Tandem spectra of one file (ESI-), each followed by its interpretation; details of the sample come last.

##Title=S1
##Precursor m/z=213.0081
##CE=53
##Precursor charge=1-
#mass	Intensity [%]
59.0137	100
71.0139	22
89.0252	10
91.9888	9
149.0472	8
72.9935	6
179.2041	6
By mass alone: 149.0472 C6H5N4O-, 72.9935 C2HO3-, 71.0139 C3H3O2-, 59.0137 C2H3O2-. Formula: undetermined. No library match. RT 725 s.

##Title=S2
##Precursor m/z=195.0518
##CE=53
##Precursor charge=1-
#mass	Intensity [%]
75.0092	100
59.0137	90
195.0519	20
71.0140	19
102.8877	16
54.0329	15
Ion formula probably C6H11O7-. This scan alone may not settle the call. (p = 0.74). RT 725 s.

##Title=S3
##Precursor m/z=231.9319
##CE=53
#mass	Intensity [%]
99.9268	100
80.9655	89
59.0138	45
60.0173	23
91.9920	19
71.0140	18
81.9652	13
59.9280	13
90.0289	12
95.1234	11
Formula: undetermined. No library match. RT 725 s.

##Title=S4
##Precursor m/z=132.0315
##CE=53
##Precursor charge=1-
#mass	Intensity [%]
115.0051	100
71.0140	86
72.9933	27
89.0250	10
Precursor loses NH3 to 115.0051. Composition C4H6NO4-; not identified further. (p = 0.91). RT 725 s.

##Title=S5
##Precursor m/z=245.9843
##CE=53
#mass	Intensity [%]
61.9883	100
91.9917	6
Tentative formulas, best first: C4H9NO7PS-, score 0.12. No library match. RT 728 s.

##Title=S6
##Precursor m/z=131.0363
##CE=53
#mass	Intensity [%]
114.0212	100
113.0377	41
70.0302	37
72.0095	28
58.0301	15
By mass alone: 70.0302 C3H4NO-. Formula: undetermined. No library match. The spectrum may be mixed. RT 728 s.

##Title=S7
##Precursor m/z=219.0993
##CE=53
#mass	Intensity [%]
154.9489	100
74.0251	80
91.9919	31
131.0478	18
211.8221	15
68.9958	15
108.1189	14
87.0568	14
Precursor loses C5H8O4 to 87.0568. Ion formula probably C8H15N2O5-. Some main peaks are unassigned, so the spectrum may be mixed. RT 731 s.

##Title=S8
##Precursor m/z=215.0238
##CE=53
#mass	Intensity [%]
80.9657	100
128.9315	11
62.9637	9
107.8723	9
Reads as inorganic or metal-containing ion. (p = 0.65). RT 731 s.

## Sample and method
Source: Mus musculus
Acquired on: Thermo Q Exactive Orbitrap
Preparation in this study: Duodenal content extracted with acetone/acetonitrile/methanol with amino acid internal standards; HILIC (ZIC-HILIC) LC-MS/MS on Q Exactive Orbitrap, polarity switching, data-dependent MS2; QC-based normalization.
Time: 4 h after injection
Treatment: intracerebroventricular leptin
Material: duodenum intestinal content
Dose: 3 µg per mouse
This injection: sample source: Intestinal content
Dataset: Rapid modulation of gut microbiota composition by hypothalamic circuits in mice
